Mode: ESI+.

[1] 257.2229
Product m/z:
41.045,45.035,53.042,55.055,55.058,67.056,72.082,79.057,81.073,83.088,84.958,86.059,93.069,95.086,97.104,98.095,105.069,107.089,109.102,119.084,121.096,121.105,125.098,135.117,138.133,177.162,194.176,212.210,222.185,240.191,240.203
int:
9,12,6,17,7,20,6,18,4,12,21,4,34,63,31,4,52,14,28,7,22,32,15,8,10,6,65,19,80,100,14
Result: Ion formula C14H29N2O2+; adduct and structure open. This ion alone may not settle the call. Retention time: 4.6 min.

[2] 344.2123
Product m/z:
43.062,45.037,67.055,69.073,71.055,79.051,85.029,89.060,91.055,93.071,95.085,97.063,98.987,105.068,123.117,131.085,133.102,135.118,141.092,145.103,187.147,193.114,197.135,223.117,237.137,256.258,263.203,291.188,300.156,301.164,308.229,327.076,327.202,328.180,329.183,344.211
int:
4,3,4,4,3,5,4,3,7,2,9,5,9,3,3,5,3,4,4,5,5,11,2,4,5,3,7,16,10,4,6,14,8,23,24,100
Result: Tentative composition C23H26N3+. This scan alone may not settle the call. Retention time: 4.6 min.

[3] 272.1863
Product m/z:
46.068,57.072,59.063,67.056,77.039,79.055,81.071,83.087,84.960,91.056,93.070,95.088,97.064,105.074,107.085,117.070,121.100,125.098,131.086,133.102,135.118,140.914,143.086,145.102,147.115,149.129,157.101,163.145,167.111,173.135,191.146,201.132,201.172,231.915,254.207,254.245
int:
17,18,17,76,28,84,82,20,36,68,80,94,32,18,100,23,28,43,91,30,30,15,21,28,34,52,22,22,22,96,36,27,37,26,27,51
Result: Ion formula C14H26NO4+; adduct and structure open. Retention time: 4.6 min.

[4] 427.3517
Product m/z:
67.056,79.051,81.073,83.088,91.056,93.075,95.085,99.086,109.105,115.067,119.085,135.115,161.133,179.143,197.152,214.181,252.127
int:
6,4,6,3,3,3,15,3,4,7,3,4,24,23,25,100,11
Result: Tentative composition C24H47N2O4+. Confidence 0.65. Retention time: 4.7 min.
Assigned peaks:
  95.085: C7H11+
  161.133: C12H17+
  179.143: C12H19O+
  214.181: C12H24NO2+

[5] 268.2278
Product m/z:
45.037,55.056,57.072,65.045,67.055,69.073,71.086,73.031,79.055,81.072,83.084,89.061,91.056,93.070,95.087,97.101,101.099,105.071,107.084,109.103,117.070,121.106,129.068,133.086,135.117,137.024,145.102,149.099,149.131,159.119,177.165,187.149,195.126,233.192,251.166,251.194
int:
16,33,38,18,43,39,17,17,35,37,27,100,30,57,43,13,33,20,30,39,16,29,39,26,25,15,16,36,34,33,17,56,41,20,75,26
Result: Tentative composition C16H30NO2+. Some main peaks are unassigned, so the spectrum may be mixed. Retention time: 4.7 min.

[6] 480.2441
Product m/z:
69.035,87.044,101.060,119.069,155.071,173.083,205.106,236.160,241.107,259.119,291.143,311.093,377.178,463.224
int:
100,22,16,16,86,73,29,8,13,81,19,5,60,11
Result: Ion C21H38NO11+, likely [M+NH4]+ of C21H34O11; structure open. Class: Carboxylic acids and derivatives. Confidence 0.95. Retention time: 4.7 min.
Possible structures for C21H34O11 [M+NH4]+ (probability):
  COC(=O)CC(C)OC(=O)CC(C)OC(=O)CC(C)OC(=O)CC(C)OC(=O)CC(C)O (in silico), p=20%
  none of these, p=80%
Assigned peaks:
  87.044: C4H7O2+
  101.060: C5H9O2+
  155.071: C8H11O3+
  173.083: C8H13O4+
  205.106: C9H17O5+
  241.107: C12H17O5+
  259.119: C12H19O6+
  291.143: C13H23O7+

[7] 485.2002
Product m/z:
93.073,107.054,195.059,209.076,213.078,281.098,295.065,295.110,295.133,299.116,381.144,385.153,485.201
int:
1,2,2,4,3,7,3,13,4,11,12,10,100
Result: Ion formula C21H34NaO11+; adduct and structure open. This scan alone may not settle the call. Retention time: 4.7 min.

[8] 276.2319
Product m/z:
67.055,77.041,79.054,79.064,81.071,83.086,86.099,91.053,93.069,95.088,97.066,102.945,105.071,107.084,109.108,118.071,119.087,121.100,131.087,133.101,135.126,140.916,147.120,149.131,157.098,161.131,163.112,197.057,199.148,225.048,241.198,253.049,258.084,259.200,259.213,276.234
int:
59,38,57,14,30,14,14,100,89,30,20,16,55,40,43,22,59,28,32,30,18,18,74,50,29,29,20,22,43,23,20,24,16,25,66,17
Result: Tentative composition C18H30NO+. Retention time: 4.7 min.

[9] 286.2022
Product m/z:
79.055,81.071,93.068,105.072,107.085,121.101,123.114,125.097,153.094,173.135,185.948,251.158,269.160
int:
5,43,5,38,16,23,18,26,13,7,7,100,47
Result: Tentative composition C15H28NO4+. Some main peaks are unassigned, so the spectrum may be mixed. Retention time: 4.8 min.

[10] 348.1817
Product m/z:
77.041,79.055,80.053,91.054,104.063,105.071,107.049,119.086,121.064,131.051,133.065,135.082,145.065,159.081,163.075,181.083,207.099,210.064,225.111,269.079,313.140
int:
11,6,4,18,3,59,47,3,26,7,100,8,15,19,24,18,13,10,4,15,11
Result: Ion C19H26NO5+, likely [M+NH4]+ of C19H22O5; structure open. Confidence 0.74. Retention time: 4.8 min.
Possible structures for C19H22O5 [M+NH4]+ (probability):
  OCC(O)COc1ccc(Cc2ccc(OCC3CO3)cc2)cc1, p=18%
  OCC(O)COc1ccccc1Cc1ccccc1OCC1CO1, p=6%
  OCC(O)COc1ccccc1Cc1ccc(OCC2CO2)cc1, p=5%
  none of these, p=71%
Assigned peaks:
  79.055: C6H7+
  91.054: C7H7+
  105.071: C8H9+
  107.049: C7H7O+
  121.064: C8H9O+
  133.065: C9H9O+
  145.065: C10H9O+
  159.081: C11H11O+
  163.075: C10H11O2+

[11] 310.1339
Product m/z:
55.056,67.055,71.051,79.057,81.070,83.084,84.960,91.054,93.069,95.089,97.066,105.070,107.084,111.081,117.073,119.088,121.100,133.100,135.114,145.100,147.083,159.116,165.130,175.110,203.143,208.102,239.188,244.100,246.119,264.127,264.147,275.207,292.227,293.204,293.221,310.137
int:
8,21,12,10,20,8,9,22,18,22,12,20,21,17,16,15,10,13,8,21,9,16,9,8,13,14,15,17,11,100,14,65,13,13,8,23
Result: Losses from the precursor: CH2O2 + H2O to 246.119. Low-mass fragments fit 97.066 C6H9O+, 91.054 C7H7+, 81.070 C6H9+, 67.055 C5H7+. Possible markers: 91.054 (benzyl or tropylium). No confident formula. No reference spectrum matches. Retention time: 4.8 min.

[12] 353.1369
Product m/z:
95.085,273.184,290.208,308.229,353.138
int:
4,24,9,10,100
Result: Ion formula C19H22NaO5+; adduct and structure open. This ion alone may not settle the call. Retention time: 4.8 min.

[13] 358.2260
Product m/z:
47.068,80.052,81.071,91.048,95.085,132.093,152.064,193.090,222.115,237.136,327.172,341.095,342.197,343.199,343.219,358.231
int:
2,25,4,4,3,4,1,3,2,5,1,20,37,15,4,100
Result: Low-mass fragments fit 95.085 C7H11+, 81.071 C6H9+. No confident formula. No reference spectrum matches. Retention time: 4.8 min.

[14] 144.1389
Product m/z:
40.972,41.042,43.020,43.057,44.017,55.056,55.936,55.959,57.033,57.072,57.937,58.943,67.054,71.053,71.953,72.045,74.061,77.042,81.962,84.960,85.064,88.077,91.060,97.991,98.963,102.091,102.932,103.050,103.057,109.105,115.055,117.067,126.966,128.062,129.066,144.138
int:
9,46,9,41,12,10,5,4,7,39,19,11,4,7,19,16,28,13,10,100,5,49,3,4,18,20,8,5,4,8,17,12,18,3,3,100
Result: Ion formula C8H18NO+; adduct and structure open. Some main peaks are unassigned, so the spectrum may be mixed. Retention time: 4.8 min.

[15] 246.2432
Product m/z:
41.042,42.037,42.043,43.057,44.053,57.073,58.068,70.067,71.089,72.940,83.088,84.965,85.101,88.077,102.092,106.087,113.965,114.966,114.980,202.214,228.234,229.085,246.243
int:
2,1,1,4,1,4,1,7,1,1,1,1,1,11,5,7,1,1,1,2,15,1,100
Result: Ion formula C14H32NO2+; adduct and structure open. This scan alone may not settle the call. Confidence 0.97. Retention time: 4.8 min.
Possible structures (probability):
  2-[decyl(2-hydroxyethyl)amino]ethanol, CCCCCCCCCCN(CCO)CCO as [M+H]+, p=47%
  Myristic acid, CCCCCCCCCCCCCC(=O)O as [M+NH4]+, p=15%
  2-[2-hydroxyethyl(8-methylnonyl)amino]ethanol, CC(C)CCCCCCCN(CCO)CCO as [M+H]+, p=3%
  none of these, p=35%
Assigned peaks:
  85.101: C6H13+
  88.077: C4H10NO+
  102.092: C5H12NO+
  106.087: C4H12NO2+
  228.234: C14H30NO+
  246.243: C14H32NO2+ (precursor)

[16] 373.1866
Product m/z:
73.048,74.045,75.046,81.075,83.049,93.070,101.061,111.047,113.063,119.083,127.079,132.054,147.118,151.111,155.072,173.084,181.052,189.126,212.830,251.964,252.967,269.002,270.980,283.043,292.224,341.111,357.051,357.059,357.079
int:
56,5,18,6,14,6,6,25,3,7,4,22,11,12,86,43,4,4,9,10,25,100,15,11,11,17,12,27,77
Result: Low-mass fragments fit 147.118 C11H15+, 101.061 C5H9O2+, 93.070 C7H9+. No confident formula. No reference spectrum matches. Retention time: 4.8 min.

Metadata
Source given for the study: unidentified soil organisms
Acquired on: TripleTOF 5600
Study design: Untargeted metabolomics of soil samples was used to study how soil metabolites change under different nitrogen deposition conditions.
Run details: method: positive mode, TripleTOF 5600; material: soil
Project: Nitrogen deposition soil samples
